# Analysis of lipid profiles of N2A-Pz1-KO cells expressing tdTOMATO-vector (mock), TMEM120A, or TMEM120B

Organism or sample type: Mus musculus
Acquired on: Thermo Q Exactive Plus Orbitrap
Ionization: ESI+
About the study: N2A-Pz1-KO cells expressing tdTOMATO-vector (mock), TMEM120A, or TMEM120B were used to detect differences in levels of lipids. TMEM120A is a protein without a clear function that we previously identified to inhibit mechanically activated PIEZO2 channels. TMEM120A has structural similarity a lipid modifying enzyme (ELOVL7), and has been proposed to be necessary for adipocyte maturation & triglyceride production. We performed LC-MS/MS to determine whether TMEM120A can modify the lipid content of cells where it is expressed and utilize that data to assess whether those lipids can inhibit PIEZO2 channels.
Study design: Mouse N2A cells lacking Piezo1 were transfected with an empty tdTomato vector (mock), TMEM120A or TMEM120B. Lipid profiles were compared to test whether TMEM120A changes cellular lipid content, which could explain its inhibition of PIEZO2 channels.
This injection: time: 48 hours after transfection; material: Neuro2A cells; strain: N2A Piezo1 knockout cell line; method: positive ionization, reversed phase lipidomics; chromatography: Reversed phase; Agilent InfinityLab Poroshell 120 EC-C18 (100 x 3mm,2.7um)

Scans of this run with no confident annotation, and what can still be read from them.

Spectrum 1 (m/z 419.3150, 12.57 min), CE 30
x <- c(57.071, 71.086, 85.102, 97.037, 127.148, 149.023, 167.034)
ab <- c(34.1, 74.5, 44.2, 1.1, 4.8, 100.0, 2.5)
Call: Main product ions: 149.023 C8H5O3+, 85.102 C6H13+, 71.086 C5H11+, 57.071 C4H9+. C26H43O4+; most likely C26H42O4 as [M+H]+. No structure assigned. Class: Benzene and substituted derivatives.
Possible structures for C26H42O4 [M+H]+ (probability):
Diisononyl phthalate, CC(C)CCCCCCOC(=O)c1ccccc1C(=O)OCCCCCCC(C)C (30%)
Bis(3,5,5-trimethylhexyl) phthalate, CC(CCOC(=O)c1ccccc1C(=O)OCCC(C)CC(C)(C)C)CC(C)(C)C (5%)
bis(2,4-dimethylheptyl) benzene-1,2-dicarboxylate, CCCC(C)CC(C)COC(=O)c1ccccc1C(=O)OCC(C)CC(C)CCC (3%)
not listed (62%)

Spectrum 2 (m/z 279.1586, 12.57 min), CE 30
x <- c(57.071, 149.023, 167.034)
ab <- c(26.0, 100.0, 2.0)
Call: Main product ions: 149.023 C8H5O3+, 57.071 C4H9+. C16H23O4+; most likely C16H22O4 as [M+H]+. No structure assigned. Class: Benzene and substituted derivatives.
Possible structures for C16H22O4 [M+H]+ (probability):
Dibutyl phthalate, CCCCOC(=O)c1ccccc1C(=O)OCCCC (30%)
Diisobutyl phthalate, CC(C)COC(=O)c1ccccc1C(=O)OCC(C)C (11%)
not listed (59%)

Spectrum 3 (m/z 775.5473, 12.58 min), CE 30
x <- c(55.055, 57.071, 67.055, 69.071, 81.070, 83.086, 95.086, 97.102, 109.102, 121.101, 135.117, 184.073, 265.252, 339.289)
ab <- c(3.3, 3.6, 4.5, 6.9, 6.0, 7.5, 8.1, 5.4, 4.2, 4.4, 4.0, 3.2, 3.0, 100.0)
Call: Fragments: 95.086 C7H11+, 83.086 C6H11+. Best ion formula, uncertain: C42H80O10P+.

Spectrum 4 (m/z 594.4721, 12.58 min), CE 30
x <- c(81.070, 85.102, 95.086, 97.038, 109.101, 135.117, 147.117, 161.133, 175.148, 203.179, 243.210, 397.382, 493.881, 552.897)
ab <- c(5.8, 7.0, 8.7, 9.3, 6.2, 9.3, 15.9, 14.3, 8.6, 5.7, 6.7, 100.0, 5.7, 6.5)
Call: Fragments: 161.133 C12H17+, 147.117 C11H15+, 135.117 C10H15+. Composition C35H64NO6+; not identified further.

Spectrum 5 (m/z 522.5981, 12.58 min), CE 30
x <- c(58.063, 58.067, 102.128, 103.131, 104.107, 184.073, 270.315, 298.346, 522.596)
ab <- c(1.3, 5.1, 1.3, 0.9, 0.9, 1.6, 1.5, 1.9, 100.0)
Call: Low-mass fragments fit 104.107 C5H14NO+, 102.128 C6H16N+. Possible markers: 104.107 (choline).

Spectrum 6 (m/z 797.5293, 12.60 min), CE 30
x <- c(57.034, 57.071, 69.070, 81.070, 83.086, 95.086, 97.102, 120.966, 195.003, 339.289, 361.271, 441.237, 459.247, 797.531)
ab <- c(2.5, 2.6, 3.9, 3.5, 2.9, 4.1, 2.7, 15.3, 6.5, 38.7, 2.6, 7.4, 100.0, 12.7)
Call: Fragment formulas: 195.003 C3H9NaO6P+, 95.086 C7H11+. Best ion formula, uncertain: C42H79NaO10P+.

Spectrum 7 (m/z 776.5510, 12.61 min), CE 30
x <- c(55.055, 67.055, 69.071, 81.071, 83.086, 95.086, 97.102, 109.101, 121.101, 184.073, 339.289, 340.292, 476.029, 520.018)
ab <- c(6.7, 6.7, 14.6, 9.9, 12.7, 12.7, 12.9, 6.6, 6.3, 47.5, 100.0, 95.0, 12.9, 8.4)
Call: Low-mass fragments fit 109.101 C8H13+, 97.102 C7H13+, 95.086 C7H11+, 83.086 C6H11+, 81.071 C6H9+.

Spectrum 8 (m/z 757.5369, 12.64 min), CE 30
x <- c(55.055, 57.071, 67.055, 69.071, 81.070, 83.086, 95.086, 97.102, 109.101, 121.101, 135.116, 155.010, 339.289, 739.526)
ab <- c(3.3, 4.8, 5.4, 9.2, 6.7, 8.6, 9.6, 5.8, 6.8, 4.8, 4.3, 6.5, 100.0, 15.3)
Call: Peaks explained: 95.086 C7H11+, 69.071 C5H9+. C42H78O9P+; most likely C42H77O9P as [M+H]+. No structure assigned.
